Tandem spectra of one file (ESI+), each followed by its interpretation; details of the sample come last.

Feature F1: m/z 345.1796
345.179 -- 3750 <C15H31NaO5P+ precursor>; 289.115 -- 1899 <C11H23NaO5P+ (loss of C4H8)>; 233.051 -- 743; 215.046 -- 636 <C7H13NaO4P+ (loss of C8H18O)>; 190.949 -- 543; 164.078 -- 657; 163.075 -- 8041 <C10H11O2+ (loss of C5H20NaO3P)>; 149.058 -- 1250; 106.037 -- 621; 105.035 -- 9999 <C7H5O+>
-> Likely formula C15H31O5P ([M+Na]+, ion C15H31NaO5P+). Likely class: Organic phosphonic acids and derivatives. A better scan would help confirm this. Estimated probability 0.72. RT 6.4 min.
Candidates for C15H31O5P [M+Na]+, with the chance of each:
butyl 3-dibutoxyphosphorylpropanoate, CCCCOC(=O)CCP(=O)(OCCCC)OCCCC 0.33
butyl 2-dibutoxyphosphorylpropanoate, CCCCOC(=O)C(C)P(=O)(OCCCC)OCCCC 0.05
none of these 0.62

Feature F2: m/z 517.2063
515.365 -- 601; 150.063 -- 1218; 149.059 -- 9999 <C9H9O2+>; 113.062 -- 438; 105.034 -- 1095 <C7H5O+>
-> Tentative composition C27H33O10+. This ion alone may not settle the call. Estimated probability 0.88. RT 6.5 min.

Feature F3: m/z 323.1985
223.075 -- 674 <C8H16O5P+ (loss of C7H16)>; 215.023 -- 1147; 197.012 -- 559; 167.086 -- 709; 155.008 -- 1105; 136.999 -- 9999 <C3H6O4P+ (loss of C12H26O)>; 109.005 -- 1108 <C2H6O3P+>
-> Tentatively butyl 3-dibutoxyphosphorylpropanoate, CCCCOC(=O)CCP(=O)(OCCCC)OCCCC (C15H31O5P, [M+H]+). Likely class: Organic phosphonic acids and derivatives. Estimated probability 0.68. RT 6.5 min.
Candidates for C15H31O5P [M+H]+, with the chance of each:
butyl 3-dibutoxyphosphorylpropanoate, CCCCOC(=O)CCP(=O)(OCCCC)OCCCC 0.68
none of these 0.32

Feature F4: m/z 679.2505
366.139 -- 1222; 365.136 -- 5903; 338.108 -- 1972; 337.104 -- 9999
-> Tentative composition C38H40NaO10+. This ion alone may not settle the call. Estimated probability 0.69. RT 6.5 min.

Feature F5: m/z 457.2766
457.277 -- 9999 <C22H42NaO8+ precursor>; 455.195 -- 67; 454.192 -- 148; 313.158 -- 117; 247.136 -- 59 <C15H19O3+>; 215.023 -- 103; 163.076 -- 164 <C10H11O2+>; 149.061 -- 107 <C9H9O2+>; 105.035 -- 174 <C7H5O+>; 95.089 -- 67
-> Likely formula C22H42O8 ([M+Na]+, ion C22H42NaO8+). Estimated probability 0.76. RT 6.6 min.
Candidates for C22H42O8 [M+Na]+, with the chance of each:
Bis[2-(2-butoxyethoxy)ethyl] hexandioate, CCCCOCCOCCOC(=O)CCCCC(=O)OCCOCCOCCCC 0.37
bis[2-(2-butoxyethoxy)ethyl] 3-methylpentanedioate, CCCCOCCOCCOC(=O)CC(C)CC(=O)OCCOCCOCCCC 0.06
bis[2-(2-butoxyethoxy)ethyl] 2,3-dimethylbutanedioate, CCCCOCCOCCOC(=O)C(C)C(C)C(=O)OCCOCCOCCCC 0.05
none of these 0.52

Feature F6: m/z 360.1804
215.023 -- 1571; 197.012 -- 952; 179.002 -- 504; 164.079 -- 827; 163.075 -- 9999 <C10H11O2+ (loss of C10H15NO3)>; 106.037 -- 589; 105.034 -- 8695 <C7H5O+>
-> Tentatively Di(propylene glycol) dibenzoate, CC(COCC(C)OC(=O)c1ccccc1)OC(=O)c1ccccc1 (C20H22O5, [M+NH4]+). Likely class: Benzene and substituted derivatives. Estimated probability 0.62. RT 6.7 min.
Candidates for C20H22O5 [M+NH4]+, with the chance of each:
Di(propylene glycol) dibenzoate, CC(COCC(C)OC(=O)c1ccccc1)OC(=O)c1ccccc1 0.62
2-(2-benzoyloxypropoxy)propyl benzoate, CC(COC(=O)c1ccccc1)OCC(C)OC(=O)c1ccccc1 0.14
2-(1-benzoyloxypropan-2-yloxy)propyl benzoate, CC(COC(=O)c1ccccc1)OC(C)COC(=O)c1ccccc1 0.06
3-(3-benzoyloxypropoxy)propyl benzoate, O=C(OCCCOCCCOC(=O)c1ccccc1)c1ccccc1 0.04
none of these 0.14

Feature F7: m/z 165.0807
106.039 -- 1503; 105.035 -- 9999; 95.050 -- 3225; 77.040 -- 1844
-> Tentative composition C10H11O2+. What was isolated is the M+2 isotope of that ion. Estimated probability 0.76. RT 6.8 min.

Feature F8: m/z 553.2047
553.204 -- 9999 <C28H34NaO10+ precursor>; 432.172 -- 349; 431.166 -- 1371; 334.097 -- 387; 333.094 -- 2012; 193.085 -- 412; 163.077 -- 411 <C10H11O2+>; 150.064 -- 616; 149.059 -- 5966; 105.034 -- 689 <C7H5O+>
-> Tentative composition C28H34NaO10+. A better scan would help confirm this. Estimated probability 0.73. RT 6.8 min.

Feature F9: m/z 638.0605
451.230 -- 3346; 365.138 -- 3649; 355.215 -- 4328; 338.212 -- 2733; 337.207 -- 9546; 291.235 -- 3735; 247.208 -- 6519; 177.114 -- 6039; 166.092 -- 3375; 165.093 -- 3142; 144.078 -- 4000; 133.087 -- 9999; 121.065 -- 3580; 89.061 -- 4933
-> Fragments with one fitting formula: 89.061 C4H9O2+. Often a marker: 89.061 (polyethylene glycol unit); isomers are possible. RT 6.9 min.

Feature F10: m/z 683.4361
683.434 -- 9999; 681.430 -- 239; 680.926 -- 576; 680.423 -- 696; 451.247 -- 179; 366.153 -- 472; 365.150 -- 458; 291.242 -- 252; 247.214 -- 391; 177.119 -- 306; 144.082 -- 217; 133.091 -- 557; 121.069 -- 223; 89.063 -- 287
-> Tentative composition C35H64NaO11+. A better scan would help confirm this. RT 7.0 min.

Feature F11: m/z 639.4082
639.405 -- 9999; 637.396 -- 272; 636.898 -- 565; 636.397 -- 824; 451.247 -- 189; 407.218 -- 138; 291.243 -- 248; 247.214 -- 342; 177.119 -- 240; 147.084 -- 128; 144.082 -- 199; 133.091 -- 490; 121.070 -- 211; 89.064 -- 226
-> Tentative composition C33H60NaO10+. A better scan would help confirm this. RT 7.0 min.

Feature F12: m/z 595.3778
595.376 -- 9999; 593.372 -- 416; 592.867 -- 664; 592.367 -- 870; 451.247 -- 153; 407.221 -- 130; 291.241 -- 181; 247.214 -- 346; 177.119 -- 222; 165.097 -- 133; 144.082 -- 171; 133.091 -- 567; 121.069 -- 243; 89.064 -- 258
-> Tentative composition C31H56NaO9+. A better scan would help confirm this. RT 7.0 min.

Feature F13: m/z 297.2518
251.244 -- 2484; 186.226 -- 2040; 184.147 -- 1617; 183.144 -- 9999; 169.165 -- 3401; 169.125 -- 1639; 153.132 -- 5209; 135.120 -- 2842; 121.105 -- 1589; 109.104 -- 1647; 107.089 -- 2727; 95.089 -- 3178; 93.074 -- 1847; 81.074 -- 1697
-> Neutral losses: CH2O2 to 251.244. RT 7.1 min.

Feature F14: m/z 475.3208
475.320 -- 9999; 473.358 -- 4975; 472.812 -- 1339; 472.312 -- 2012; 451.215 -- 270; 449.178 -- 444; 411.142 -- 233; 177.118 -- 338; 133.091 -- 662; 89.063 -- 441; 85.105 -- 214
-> Tentative composition C27H43N2O5+. The call may need more than this one scan. RT 7.2 min.

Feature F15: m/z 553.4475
371.235 -- 673; 340.733 -- 1512; 340.230 -- 4709 <C15H34NO7+>; 318.216 -- 765; 271.272 -- 554; 221.146 -- 529; 183.216 -- 1305; 177.117 -- 4004; 134.094 -- 519; 133.090 -- 9999; 127.153 -- 666; 113.135 -- 559; 89.063 -- 5576; 85.104 -- 1149
-> Tentative composition C28H61N2O8+. This ion alone may not settle the call. Estimated probability 0.67. RT 7.5 min.

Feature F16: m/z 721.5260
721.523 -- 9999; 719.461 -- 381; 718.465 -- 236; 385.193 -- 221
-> Ion formula C40H74NaO9+; adduct and structure open. This ion alone may not settle the call. RT 7.9 min.

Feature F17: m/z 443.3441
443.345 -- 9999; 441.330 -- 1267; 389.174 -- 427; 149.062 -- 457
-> Tentative composition C29H45O3+. What was isolated is the M+2 isotope of that ion. RT 8.1 min.

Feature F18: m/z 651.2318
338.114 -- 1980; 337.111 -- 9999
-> Ranked ion formulas (unconfirmed): C31H39O15+ 0.14. RT 8.4 min.

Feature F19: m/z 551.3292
551.330 -- 9999 <C33H44FN2O4+ precursor>; 549.397 -- 253; 549.307 -- 696; 548.364 -- 226; 495.265 -- 554 <C29H36FN2O4+ (loss of C4H8)>; 478.257 -- 220; 477.257 -- 1111 <C29H34FN2O3+ (loss of C4H10O)>; 451.273 -- 685; 449.256 -- 851; 338.113 -- 397; 337.105 -- 226; 133.092 -- 242
-> Likely formula C33H43FN2O4 ([M+H]+, ion C33H44FN2O4+). A better scan would help confirm this. Estimated probability 0.71. RT 8.4 min.
Candidates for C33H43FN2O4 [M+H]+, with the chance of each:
Cc1nc2c(cc(C3CCC(C)(C)CC3)n2C)c(-c2cc(F)c3c(c2C)CCCO3)c1C(OC(C)(C)C)C(=O)O 0.27
none of these 0.73

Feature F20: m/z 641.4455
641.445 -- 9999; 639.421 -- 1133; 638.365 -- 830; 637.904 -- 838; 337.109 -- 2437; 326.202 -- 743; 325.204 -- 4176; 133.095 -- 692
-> Ranked ion formulas (unconfirmed): C39H61O7+ 0.13. RT 8.7 min.

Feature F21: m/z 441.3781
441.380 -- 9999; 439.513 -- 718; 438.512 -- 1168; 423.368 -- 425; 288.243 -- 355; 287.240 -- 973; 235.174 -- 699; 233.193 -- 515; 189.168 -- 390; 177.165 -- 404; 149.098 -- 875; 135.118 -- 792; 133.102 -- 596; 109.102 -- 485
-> Neutral losses: H2O to 423.368. Fragments with one fitting formula: 135.118 C10H15+, 109.102 C8H13+. RT 8.9 min.

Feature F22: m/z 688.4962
679.468 -- 6786; 621.423 -- 6255; 564.390 -- 4104; 563.381 -- 5598 <C29H55O10+ (loss of C8H15N)>; 506.347 -- 2736; 505.343 -- 9915 <C26H49O9+ (loss of C11H21NO)>; 448.306 -- 3092; 447.299 -- 9999 <C23H43O8+>; 389.257 -- 8192 <C20H37O7+>; 331.218 -- 4602; 313.202 -- 3962 <C17H29O5+>; 233.180 -- 4318; 175.138 -- 8049; 117.094 -- 9472
-> Tentative composition C37H70NO10+. This ion alone may not settle the call. Estimated probability 0.58. RT 9.0 min.

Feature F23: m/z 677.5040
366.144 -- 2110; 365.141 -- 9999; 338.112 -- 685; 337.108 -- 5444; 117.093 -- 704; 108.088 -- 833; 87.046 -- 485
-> Tentative composition C37H70N2NaO7+. A better scan would help confirm this. RT 9.0 min.

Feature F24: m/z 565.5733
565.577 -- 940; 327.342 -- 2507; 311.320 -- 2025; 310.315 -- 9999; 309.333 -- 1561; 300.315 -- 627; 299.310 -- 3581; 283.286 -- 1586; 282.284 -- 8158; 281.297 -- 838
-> Tentative composition C36H73N2O2+. A better scan would help confirm this. Much of the strong signal is not assigned to this ion. RT 9.1 min.

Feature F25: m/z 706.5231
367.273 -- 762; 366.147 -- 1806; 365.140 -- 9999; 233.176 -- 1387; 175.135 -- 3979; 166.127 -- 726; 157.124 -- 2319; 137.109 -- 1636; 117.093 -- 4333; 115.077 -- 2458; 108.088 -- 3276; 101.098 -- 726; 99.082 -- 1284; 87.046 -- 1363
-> Fragments with one fitting formula: 137.109 C8H13N2+, 115.077 C6H11O2+, 87.046 C4H7O2+. RT 9.2 min.

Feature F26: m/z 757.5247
757.527 -- 9999 <C42H75N2NaO6P+ precursor>; 755.472 -- 80; 754.498 -- 69; 737.515 -- 79; 621.426 -- 110; 505.340 -- 102; 447.303 -- 115; 389.253 -- 106; 337.109 -- 75; 186.130 -- 72 <C13H16N+>; 175.138 -- 82; 157.125 -- 55; 117.091 -- 60 <C6H13O2+>; 99.083 -- 74
-> Tentative composition C42H75N2NaO6P+. This ion alone may not settle the call. Estimated probability 0.88. RT 9.4 min.

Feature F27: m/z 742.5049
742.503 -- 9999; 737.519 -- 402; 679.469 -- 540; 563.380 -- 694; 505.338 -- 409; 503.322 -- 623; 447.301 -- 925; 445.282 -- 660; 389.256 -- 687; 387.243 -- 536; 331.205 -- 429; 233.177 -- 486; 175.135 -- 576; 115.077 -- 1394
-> Ranked ion formulas (unconfirmed): C40H73NO9P+ 0.27. Fragments with one fitting formula: 115.077 C6H11O2+. RT 9.5 min.

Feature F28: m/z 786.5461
786.547 -- 9999 <C44H78NNaO7P+ precursor>; 738.511 -- 74; 737.516 -- 127; 679.474 -- 99; 621.429 -- 86; 563.382 -- 141; 505.338 -- 181; 447.296 -- 114; 389.258 -- 102; 331.213 -- 74; 186.126 -- 75; 117.092 -- 110 <C6H13O2+>; 115.077 -- 64 <C6H11O2+>; 99.083 -- 77
-> Tentative composition C44H78NNaO7P+. This ion alone may not settle the call. Estimated probability 0.71. RT 9.6 min.

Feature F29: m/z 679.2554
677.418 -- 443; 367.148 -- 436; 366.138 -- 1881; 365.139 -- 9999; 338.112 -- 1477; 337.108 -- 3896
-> Ranked ion formulas (unconfirmed): C33H43O15+ 0.16. RT 10.2 min.

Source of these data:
Organism or sample type: Homo sapiens
Acquired on: maXis
Preparation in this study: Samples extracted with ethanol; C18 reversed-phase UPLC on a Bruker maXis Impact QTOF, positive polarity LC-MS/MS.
Method: C18 RP-UPLC maXis Impact positive mode
Material: skin swab
Clinical group: healthy late preterm infant
